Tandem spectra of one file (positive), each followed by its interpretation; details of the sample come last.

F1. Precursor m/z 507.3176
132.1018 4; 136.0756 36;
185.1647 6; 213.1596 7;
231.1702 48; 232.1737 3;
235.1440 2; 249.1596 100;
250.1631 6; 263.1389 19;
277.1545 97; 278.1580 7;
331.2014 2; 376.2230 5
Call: Formula candidates: C26H43N4O6+, score 0.19. Retention time: 210 s.

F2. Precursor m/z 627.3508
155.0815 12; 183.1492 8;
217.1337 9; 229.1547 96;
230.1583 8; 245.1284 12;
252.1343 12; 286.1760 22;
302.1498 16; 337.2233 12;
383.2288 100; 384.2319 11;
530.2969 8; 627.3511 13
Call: Tentatively Isoleucine, L-prolyl-phenylalanyl-prolylglycyl-prolyl-, CCC(C)C(NC(=O)C1CCCN1C(=O)CNC(=O)C1CCCN1C(=O)C(Cc1ccccc1)NC(=O)C1CCCN1)C(=O)O or a related isomer (C32H46N6O7, [M+H]+). Class: Polypeptides. Retention time: 211 s.
Structure candidates for C32H46N6O7 [M+H]+, most likely first: Isoleucine, L-prolyl-phenylalanyl-prolylglycyl-prolyl-, CCC(C)C(NC(=O)C1CCCN1C(=O)CNC(=O)C1CCCN1C(=O)C(Cc1ccccc1)NC(=O)C1CCCN1)C(=O)O 0.70; CC(C)CC(NC(=O)C1CCCN1C(=O)CNC(=O)C1CCCN1C(=O)C(Cc1ccccc1)NC(=O)C1CCCN1)C(=O)O (in silico) 0.03; not listed 0.27
Peaks: 627.3511 C32H47N6O7+ (precursor); 530.2969 C27H40N5O6+ loss of C5H7NO; 383.2288 C18H31N4O5+; 302.1498 C16H20N3O3+; 286.1760 C13H24N3O4+; 252.1343 C12H18N3O3+; 245.1284 C14H17N2O2+; 229.1547 C11H21N2O3+; 217.1337 C13H17N2O+; 183.1492 C10H19N2O+; 155.0815 C7H11N2O2+

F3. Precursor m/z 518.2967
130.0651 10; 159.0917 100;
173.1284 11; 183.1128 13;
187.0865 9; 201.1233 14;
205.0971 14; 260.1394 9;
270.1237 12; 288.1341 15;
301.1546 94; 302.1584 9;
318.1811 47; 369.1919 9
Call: Ion C26H40N5O6+, likely [M+H]+ of C26H39N5O6; structure open. Retention time: 211 s.
Peaks: 369.1919 C20H25N4O3+; 318.1811 C17H24N3O3+; 301.1546 C17H21N2O3+; 288.1341 C15H18N3O3+; 270.1237 C15H16N3O2+; 260.1394 C14H18N3O2+; 205.0971 C11H13N2O2+; 201.1233 C9H17N2O3+; 187.0865 C11H11N2O+; 183.1128 C9H15N2O2+; 173.1284 C8H17N2O2+; 159.0917 C10H11N2+; 130.0651 C9H8N+

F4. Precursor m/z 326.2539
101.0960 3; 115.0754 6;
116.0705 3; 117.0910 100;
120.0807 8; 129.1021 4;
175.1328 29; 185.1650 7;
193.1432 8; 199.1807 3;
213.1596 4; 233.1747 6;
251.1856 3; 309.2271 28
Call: Tentatively PPG (5), CC(O)COC(C)COC(C)COC(C)COC(C)CO or a related isomer (C15H32O6, [M+NH4]+). Class: Organooxygen compounds. Retention time: 212 s.
Structure candidates for C15H32O6 [M+NH4]+, most likely first: PPG (5), CC(O)COC(C)COC(C)COC(C)COC(C)CO 0.32; OCCCOCCCOCCCOCCCOCCCO 0.22; CC(O)COCC(C)OCC(C)OCC(C)OCC(C)O (in silico) 0.06; CC(O)COC(C)COCC(C)OCC(C)OCC(C)O 0.04; CC(O)COCC(C)OC(C)COCC(C)OC(C)CO 0.03; not listed 0.33
Peaks: 309.2271 C15H33O6+ loss of NH3; 233.1747 C12H25O4+ loss of C3H11NO2; 193.1432 C9H21O4+; 175.1328 C9H19O3+; 117.0910 C6H13O2+; 115.0754 C6H11O2+

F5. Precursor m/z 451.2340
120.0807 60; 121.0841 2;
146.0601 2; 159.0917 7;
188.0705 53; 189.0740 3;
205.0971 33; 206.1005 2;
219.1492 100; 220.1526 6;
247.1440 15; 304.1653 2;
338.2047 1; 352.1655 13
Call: Tentatively CC(C)C(N)C(=O)NC(Cc1ccccc1)C(=O)NC(Cc1c[nH]c2ccccc12)C(=O)O or a related isomer (C25H30N4O4, [M+H]+). Retention time: 212 s.
Structure candidates for C25H30N4O4 [M+H]+, most likely first: CC(C)C(N)C(=O)NC(Cc1ccccc1)C(=O)NC(Cc1c[nH]c2ccccc12)C(=O)O 0.64; CC(C)C(NC(=O)C(N)Cc1ccccc1)C(=O)NC(Cc1c[nH]c2ccccc12)C(=O)O 0.13; not listed 0.23
Peaks: 352.1655 C20H22N3O3+ loss of C5H9NO; 247.1440 C14H19N2O2+; 219.1492 C13H19N2O+; 205.0971 C11H13N2O2+; 188.0705 C11H10NO2+; 159.0917 C10H11N2+; 120.0807 C8H10N+

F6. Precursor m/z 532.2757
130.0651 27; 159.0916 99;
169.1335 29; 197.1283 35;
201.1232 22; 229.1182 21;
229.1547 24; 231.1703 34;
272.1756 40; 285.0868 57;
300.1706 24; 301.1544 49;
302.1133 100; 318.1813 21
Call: Tentative composition C26H38N5O7+. Retention time: 213 s.
Peaks: 318.1813 C17H24N3O3+; 302.1133 C15H16N3O4+; 301.1544 C17H21N2O3+; 300.1706 C17H22N3O2+; 285.0868 C15H13N2O4+; 272.1756 C16H22N3O+; 231.1703 C11H23N2O3+; 229.1547 C11H21N2O3+; 229.1182 C10H17N2O4+; 201.1232 C9H17N2O3+; 197.1283 C10H17N2O2+; 169.1335 C9H17N2O+; 159.0916 C10H11N2+; 130.0651 C9H8N+

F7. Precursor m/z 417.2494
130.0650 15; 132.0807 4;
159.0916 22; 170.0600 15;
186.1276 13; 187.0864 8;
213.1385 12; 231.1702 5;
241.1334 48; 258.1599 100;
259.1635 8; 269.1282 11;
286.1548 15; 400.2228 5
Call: Tentatively CCC(C)C(NC(=O)C(NC(=O)C(N)Cc1c[nH]c2ccccc12)C(C)C)C(=O)O or a related isomer (C22H32N4O4, [M+H]+). Retention time: 213 s.
Structure candidates for C22H32N4O4 [M+H]+, most likely first: CC(C)CC(NC(=O)C(NC(=O)C(N)Cc1c[nH]c2ccccc12)C(C)C)C(=O)O 0.14; CCC(C)C(NC(=O)C(NC(=O)C(N)Cc1c[nH]c2ccccc12)C(C)C)C(=O)O 0.10; not listed 0.76
Peaks: 400.2228 C22H30N3O4+ loss of NH3; 286.1548 C16H20N3O2+; 269.1282 C16H17N2O2+; 258.1599 C15H20N3O+; 241.1334 C15H17N2O+; 231.1702 C11H23N2O3+; 213.1385 C14H17N2+; 187.0864 C11H11N2O+; 186.1276 C13H16N+; 170.0600 C11H8NO+; 159.0916 C10H11N2+; 130.0650 C9H8N+

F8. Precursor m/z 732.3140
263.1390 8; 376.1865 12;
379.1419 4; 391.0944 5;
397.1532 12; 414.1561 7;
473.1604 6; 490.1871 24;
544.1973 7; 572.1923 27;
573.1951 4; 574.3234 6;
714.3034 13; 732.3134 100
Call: Formula candidates: C39H46N3O11+, score 0.13. Precursor loses H2O to 714.3034. Retention time: 213 s.

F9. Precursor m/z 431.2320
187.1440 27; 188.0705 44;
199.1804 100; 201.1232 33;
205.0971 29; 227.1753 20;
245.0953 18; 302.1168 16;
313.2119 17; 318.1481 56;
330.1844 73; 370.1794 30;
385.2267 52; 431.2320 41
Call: Formula candidates: C19H35N4O5S+, score 0.44. Precursor loses CH2O2 to 385.2267. Retention time: 214 s.

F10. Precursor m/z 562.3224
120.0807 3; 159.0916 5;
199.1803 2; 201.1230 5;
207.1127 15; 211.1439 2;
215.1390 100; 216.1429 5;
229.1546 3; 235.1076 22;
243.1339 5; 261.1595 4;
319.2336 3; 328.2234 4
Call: Ion C28H44N5O7+, likely [M+H]+ of C28H43N5O7; structure open. Retention time: 216 s.
Peaks: 261.1595 C15H21N2O2+; 243.1339 C11H19N2O4+; 235.1076 C12H15N2O3+; 215.1390 C10H19N2O3+; 207.1127 C11H15N2O2+; 201.1230 C9H17N2O3+; 159.0916 C10H11N2+

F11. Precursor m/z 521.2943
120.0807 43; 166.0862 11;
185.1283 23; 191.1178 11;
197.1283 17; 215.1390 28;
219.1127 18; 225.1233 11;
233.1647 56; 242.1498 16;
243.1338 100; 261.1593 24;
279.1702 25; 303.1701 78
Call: Ion C26H41N4O7+, likely [M+H]+ of C26H40N4O7; structure open. This scan alone may not settle the call. Retention time: 217 s.
Peaks: 303.1701 C17H23N2O3+; 279.1702 C15H23N2O3+; 261.1593 C15H21N2O2+; 243.1338 C11H19N2O4+; 242.1498 C11H20N3O3+; 233.1647 C14H21N2O+; 225.1233 C11H17N2O3+; 219.1127 C12H15N2O2+; 215.1390 C10H19N2O3+; 197.1283 C10H17N2O2+; 191.1178 C11H15N2O+; 185.1283 C9H17N2O2+; 166.0862 C9H12NO2+; 120.0807 C8H10N+

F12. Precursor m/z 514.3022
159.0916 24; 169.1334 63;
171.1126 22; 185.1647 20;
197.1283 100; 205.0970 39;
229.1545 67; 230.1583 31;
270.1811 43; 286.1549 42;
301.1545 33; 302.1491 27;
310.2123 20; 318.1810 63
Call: Tentative composition C27H40N5O5+. Retention time: 217 s.
Peaks: 318.1810 C17H24N3O3+; 310.2123 C16H28N3O3+; 302.1491 C16H20N3O3+; 301.1545 C17H21N2O3+; 286.1549 C16H20N3O2+; 270.1811 C13H24N3O3+; 229.1545 C11H21N2O3+; 205.0970 C11H13N2O2+; 197.1283 C10H17N2O2+; 185.1647 C10H21N2O+; 171.1126 C8H15N2O2+; 169.1334 C9H17N2O+; 159.0916 C10H11N2+

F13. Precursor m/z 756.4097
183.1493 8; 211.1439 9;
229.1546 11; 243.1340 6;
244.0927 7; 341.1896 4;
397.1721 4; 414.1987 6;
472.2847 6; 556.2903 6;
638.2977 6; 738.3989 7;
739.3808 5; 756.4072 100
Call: Formula candidates: C37H62N3O11S+, score 0.19. Precursor loses NH3 to 739.3808, H2O to 738.3989. Retention time: 220 s.

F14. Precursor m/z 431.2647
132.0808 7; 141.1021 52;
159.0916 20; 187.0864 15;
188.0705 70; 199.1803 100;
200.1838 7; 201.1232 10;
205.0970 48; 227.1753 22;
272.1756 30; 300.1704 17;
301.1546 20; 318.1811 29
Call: Tentatively CC(C)CC(N)C(=O)NC(CC(C)C)C(=O)NC(Cc1c[nH]c2ccccc12)C(=O)O or a related isomer (C23H34N4O4, [M+H]+). Retention time: 220 s.
Peaks: 318.1811 C17H24N3O3+; 301.1546 C17H21N2O3+; 300.1704 C17H22N3O2+; 272.1756 C16H22N3O+; 227.1753 C12H23N2O2+; 205.0970 C11H13N2O2+; 201.1232 C9H17N2O3+; 199.1803 C11H23N2O+; 188.0705 C11H10NO2+; 187.0864 C11H11N2O+; 159.0916 C10H11N2+; 141.1021 C7H13N2O+; 132.0808 C9H10N+

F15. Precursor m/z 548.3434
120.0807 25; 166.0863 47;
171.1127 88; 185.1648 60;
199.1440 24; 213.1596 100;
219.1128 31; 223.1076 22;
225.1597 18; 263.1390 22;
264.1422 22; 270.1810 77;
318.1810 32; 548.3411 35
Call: Tentative composition C28H46N5O6+. Retention time: 222 s.
Peaks: 548.3411 C28H46N5O6+ (precursor); 318.1810 C17H24N3O3+; 270.1810 C13H24N3O3+; 263.1390 C14H19N2O3+; 225.1597 C12H21N2O2+; 223.1076 C11H15N2O3+; 219.1128 C12H15N2O2+; 213.1596 C11H21N2O2+; 199.1440 C10H19N2O2+; 185.1648 C10H21N2O+; 171.1127 C8H15N2O2+; 166.0863 C9H12NO2+; 120.0807 C8H10N+

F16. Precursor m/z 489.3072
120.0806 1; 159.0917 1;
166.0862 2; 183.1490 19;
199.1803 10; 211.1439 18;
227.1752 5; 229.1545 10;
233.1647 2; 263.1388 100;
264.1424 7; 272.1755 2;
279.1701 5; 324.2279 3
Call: Ion C26H41N4O5+, likely [M+H]+ of C26H40N4O5; structure open. Class: Polypeptides. This scan alone may not settle the call. Retention time: 225 s.
Peaks: 279.1701 C15H23N2O3+; 263.1388 C14H19N2O3+; 229.1545 C11H21N2O3+; 227.1752 C12H23N2O2+; 211.1439 C11H19N2O2+; 199.1803 C11H23N2O+; 183.1490 C10H19N2O+

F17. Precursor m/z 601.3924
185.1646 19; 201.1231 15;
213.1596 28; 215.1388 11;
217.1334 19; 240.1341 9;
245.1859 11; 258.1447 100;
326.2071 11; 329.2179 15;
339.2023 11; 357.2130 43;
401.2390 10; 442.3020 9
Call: No confident match or formula. Retention time: 226 s.

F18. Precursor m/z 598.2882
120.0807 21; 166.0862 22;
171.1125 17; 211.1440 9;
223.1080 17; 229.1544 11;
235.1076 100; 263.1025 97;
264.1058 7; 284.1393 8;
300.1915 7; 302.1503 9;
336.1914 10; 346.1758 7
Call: Ion C30H40N5O8+, likely [M+H]+ of C30H39N5O8; structure open. Retention time: 228 s.
Structure candidates for C30H39N5O8 [M+H]+, most likely first: CC(=O)Oc1ccc(CC(N)C(=O)NCC(=O)NCC(=O)NC(Cc2ccccc2)C(=O)NC(CC(C)C)C(=O)O)cc1 0.08; CC(C)CC(NC(=O)C(Cc1ccccc1)NC(=O)CNC(=O)C(C)NC(=O)C(N)Cc1ccc(C(=O)O)cc1)C(=O)O 0.06; CCC(C)C(N)C(=O)NC(CC(=O)O)C(=O)NC(Cc1ccccc1)C(=O)NCC(=O)NC(Cc1ccccc1)C(=O)O (in silico) 0.05; CC(NC(=O)C(Cc1ccccc1)NC(=O)C(Cc1ccccc1)NC(=O)C(CC(=O)O)NC(=O)C(N)C(C)C)C(=O)O 0.03; not listed 0.78
Peaks: 346.1758 C18H24N3O4+; 336.1914 C17H26N3O4+; 302.1503 C16H20N3O3+; 300.1915 C14H26N3O4+; 284.1393 C16H18N3O2+; 263.1025 C13H15N2O4+; 235.1076 C12H15N2O3+; 229.1544 C11H21N2O3+; 223.1080 C11H15N2O3+; 211.1440 C11H19N2O2+; 171.1125 C8H15N2O2+; 166.0862 C9H12NO2+; 120.0807 C8H10N+

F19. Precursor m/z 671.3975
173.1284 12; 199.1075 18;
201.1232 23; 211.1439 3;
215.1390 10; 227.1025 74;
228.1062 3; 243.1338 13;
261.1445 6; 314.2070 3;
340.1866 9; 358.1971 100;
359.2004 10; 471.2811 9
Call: Ion C31H55N6O10+, likely [M+H]+ of C31H54N6O10; structure open. Retention time: 229 s.
Peaks: 471.2811 C22H39N4O7+; 358.1971 C16H28N3O6+; 340.1866 C16H26N3O5+; 243.1338 C11H19N2O4+; 227.1025 C10H15N2O4+; 215.1390 C10H19N2O3+; 201.1232 C9H17N2O3+; 199.1075 C9H15N2O3+; 173.1284 C8H17N2O2+

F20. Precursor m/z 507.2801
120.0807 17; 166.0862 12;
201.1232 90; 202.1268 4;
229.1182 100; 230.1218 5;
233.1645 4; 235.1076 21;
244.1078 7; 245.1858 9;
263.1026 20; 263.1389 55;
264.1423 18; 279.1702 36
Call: Ion C25H39N4O7+, likely [M+H]+ of C25H38N4O7; structure open. Class: Polypeptides. Retention time: 229 s.
Peaks: 279.1702 C15H23N2O3+; 263.1389 C14H19N2O3+; 263.1026 C13H15N2O4+; 245.1858 C12H25N2O3+; 244.1078 C13H14N3O2+; 235.1076 C12H15N2O3+; 229.1182 C10H17N2O4+; 201.1232 C9H17N2O3+; 166.0862 C9H12NO2+; 120.0807 C8H10N+

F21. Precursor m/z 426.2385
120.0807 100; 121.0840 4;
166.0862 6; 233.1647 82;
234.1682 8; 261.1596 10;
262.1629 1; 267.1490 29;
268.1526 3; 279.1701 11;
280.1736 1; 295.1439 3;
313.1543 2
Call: Tentatively Leu-Phe-Phe, CC(C)CC(N)C(=O)NC(Cc1ccccc1)C(=O)NC(Cc1ccccc1)C(=O)O or a related isomer (C24H31N3O4, [M+H]+). Class: Polypeptides. Retention time: 229 s.
Structure candidates for C24H31N3O4 [M+H]+, most likely first: Phe-Leu-Phe, CC(C)CC(NC(=O)C(N)Cc1ccccc1)C(=O)NC(Cc1ccccc1)C(=O)O 0.25; Leu-Phe-Phe, CC(C)CC(N)C(=O)NC(Cc1ccccc1)C(=O)NC(Cc1ccccc1)C(=O)O 0.14; Phe-Phe-Leu, CC(C)CC(NC(=O)C(Cc1ccccc1)NC(=O)C(N)Cc1ccccc1)C(=O)O 0.04; Phe-Ile-Phe, CCC(C)C(NC(=O)C(N)Cc1ccccc1)C(=O)NC(Cc1ccccc1)C(=O)O 0.03; not listed 0.54
Peaks: 279.1701 C15H23N2O3+; 267.1490 C17H19N2O+; 261.1596 C15H21N2O2+; 233.1647 C14H21N2O+; 166.0862 C9H12NO2+; 120.0807 C8H10N+

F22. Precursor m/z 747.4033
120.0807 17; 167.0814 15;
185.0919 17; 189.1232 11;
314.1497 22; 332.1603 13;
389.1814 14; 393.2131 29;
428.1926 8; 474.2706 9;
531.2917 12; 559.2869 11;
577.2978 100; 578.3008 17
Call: Ion C35H55N8O10+, likely [M+H]+ of C35H54N8O10; structure open. Class: Polypeptides. Retention time: 230 s.
Peaks: 559.2869 C27H39N6O7+; 314.1497 C17H20N3O3+; 189.1232 C8H17N2O3+; 185.0919 C8H13N2O3+; 167.0814 C8H11N2O2+; 120.0807 C8H10N+

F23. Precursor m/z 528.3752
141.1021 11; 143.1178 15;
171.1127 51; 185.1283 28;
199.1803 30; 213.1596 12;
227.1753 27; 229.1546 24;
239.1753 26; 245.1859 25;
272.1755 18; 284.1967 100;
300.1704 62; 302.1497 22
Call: Tentative composition C26H50N5O6+. Retention time: 230 s.
Peaks: 284.1967 C14H26N3O3+; 272.1755 C16H22N3O+; 245.1859 C12H25N2O3+; 239.1753 C13H23N2O2+; 229.1546 C11H21N2O3+; 227.1753 C12H23N2O2+; 213.1596 C11H21N2O2+; 199.1803 C11H23N2O+; 185.1283 C9H17N2O2+; 171.1127 C8H15N2O2+; 143.1178 C7H15N2O+; 141.1021 C7H13N2O+

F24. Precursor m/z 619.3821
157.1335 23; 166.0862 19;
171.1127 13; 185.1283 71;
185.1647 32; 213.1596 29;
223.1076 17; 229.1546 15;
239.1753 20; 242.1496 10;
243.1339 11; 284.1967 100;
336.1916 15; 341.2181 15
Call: No annotation. Retention time: 231 s.

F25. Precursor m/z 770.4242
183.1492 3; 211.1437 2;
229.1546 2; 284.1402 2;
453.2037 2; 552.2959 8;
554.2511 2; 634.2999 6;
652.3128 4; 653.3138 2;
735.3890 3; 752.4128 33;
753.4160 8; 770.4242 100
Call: Tentative composition C44H61NNaO9+. Retention time: 234 s.
Peaks: 770.4242 C44H61NNaO9+ (precursor); 752.4128 C44H59NNaO8+ loss of H2O; 554.2511 C32H37NNaO6+; 284.1402 C19H19NNa+

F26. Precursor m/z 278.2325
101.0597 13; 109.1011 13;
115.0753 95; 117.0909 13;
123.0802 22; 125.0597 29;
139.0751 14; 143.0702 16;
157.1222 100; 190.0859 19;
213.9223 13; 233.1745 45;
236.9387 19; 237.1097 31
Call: Formula candidates: C14H32NO4+, score 0.11. Precursor loses C2H7N to 233.1745. Retention time: 237 s.

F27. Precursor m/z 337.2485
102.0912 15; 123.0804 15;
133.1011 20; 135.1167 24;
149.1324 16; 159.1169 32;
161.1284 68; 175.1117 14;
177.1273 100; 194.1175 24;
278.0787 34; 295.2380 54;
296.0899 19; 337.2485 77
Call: Tentative composition C19H33N2O3+. Retention time: 237 s.
Peaks: 337.2485 C19H33N2O3+ (precursor); 295.2380 C17H31N2O2+ loss of C2H2O; 194.1175 C11H16NO2+; 177.1273 C12H17O+; 175.1117 C12H15O+; 161.1284 C7H17N2O2+; 159.1169 C12H15+; 149.1324 C11H17+; 135.1167 C10H15+; 133.1011 C10H13+; 123.0804 C8H11O+; 102.0912 C5H12NO+

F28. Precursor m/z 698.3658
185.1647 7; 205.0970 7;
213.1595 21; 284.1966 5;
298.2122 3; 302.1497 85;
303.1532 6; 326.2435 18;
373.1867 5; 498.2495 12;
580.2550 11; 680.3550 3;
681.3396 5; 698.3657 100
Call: Formula candidates: C38H56N3O5S2+, score 0.09. Retention time: 239 s.

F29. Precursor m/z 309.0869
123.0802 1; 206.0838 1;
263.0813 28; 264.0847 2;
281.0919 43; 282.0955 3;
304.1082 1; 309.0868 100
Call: Likely Flazin, O=C(O)c1cc2c([nH]c3ccccc32)c(-c2ccc(CO)o2)n1 (C17H12N2O4, [M+H]+). Retention time: 242 s.
Structure candidates for C17H12N2O4 [M+H]+, most likely first: Flazin, O=C(O)c1cc2c([nH]c3ccccc32)c(-c2ccc(CO)o2)n1 0.76; not listed 0.24
Peaks: 309.0868 C17H13N2O4+ (precursor); 281.0919 C16H13N2O3+ loss of CO; 263.0813 C16H11N2O2+ loss of CH2O2

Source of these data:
Sample origin: Streptomyces sp.
Instrument: Q Exactive
Preparation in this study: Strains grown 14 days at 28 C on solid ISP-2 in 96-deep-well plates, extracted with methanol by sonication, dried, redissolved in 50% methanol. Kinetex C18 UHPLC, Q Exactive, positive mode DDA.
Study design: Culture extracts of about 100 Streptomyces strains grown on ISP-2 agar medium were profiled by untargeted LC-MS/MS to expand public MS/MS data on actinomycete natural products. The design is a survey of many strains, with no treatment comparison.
Time: 14 days
Method: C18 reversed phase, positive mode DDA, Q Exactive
Extract: methanol
Material: culture extract
Medium: ISP-2 agar
Study: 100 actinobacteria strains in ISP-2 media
